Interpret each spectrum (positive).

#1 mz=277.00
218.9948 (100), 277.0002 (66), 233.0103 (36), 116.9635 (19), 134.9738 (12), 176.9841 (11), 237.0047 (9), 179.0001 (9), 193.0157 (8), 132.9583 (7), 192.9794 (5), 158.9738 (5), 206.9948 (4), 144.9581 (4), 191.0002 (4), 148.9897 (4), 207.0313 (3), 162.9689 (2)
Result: Reads as iron adduct ion (FeC8H13O7+). (p = 0.90). Observed at 69 s.

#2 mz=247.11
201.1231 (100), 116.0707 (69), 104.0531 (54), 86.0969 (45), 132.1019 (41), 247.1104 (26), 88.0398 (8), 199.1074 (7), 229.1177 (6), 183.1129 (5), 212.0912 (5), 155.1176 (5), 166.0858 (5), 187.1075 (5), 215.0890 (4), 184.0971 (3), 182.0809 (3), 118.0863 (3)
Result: Fragments with one fitting formula: 132.1019 C6H14NO2+, 116.0707 C5H10NO2+, 88.0398 C3H6NO2+, 86.0969 C5H12N+. Often a marker: 86.0969 (leucine or isoleucine immonium); isomers are possible. Observed at 76 s.

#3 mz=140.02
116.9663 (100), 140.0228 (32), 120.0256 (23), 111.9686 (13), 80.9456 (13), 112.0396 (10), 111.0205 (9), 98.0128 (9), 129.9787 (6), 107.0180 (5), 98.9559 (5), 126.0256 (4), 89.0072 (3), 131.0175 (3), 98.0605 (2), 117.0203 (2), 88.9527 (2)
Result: Unassigned. Observed at 70 s.

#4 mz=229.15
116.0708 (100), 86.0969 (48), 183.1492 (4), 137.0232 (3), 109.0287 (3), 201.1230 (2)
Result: Fragments with one fitting formula: 86.0969 C5H12N+. Often a marker: 86.0969 (leucine or isoleucine immonium); isomers are possible. Observed at 71 s.

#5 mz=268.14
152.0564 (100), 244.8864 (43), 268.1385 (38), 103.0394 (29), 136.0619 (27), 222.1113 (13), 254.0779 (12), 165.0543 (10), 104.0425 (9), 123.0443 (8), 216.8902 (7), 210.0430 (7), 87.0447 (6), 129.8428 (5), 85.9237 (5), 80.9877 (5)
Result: Fragments with one fitting formula: 136.0619 C5H6N5+, 103.0394 C4H7O3+, 87.0447 C4H7O2+. Often a marker: 136.0619 (protonated adenine); isomers are possible. Observed at 68 s.

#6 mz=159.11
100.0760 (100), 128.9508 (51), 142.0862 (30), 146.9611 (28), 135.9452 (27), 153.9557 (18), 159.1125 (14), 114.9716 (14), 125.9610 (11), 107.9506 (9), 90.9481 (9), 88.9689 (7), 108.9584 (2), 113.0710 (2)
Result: Not annotated. Observed at 75 s.

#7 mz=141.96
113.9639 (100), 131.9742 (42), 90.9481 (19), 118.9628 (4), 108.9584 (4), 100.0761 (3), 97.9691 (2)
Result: Reads as inorganic or metal-containing ion. (p = 0.80). Observed at 75 s.

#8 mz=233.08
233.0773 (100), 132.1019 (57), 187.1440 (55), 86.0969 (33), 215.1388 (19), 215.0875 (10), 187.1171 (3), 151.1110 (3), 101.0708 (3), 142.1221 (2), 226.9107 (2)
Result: Fragments with one fitting formula: 86.0969 C5H12N+. Often a marker: 86.0969 (leucine or isoleucine immonium); isomers are possible. Observed at 73 s.

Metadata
Species: Homo sapiens
MS platform: Q Exactive
Run details: method: Q Exactive; material: feces
Dataset: AMG SeedGrant
Accession: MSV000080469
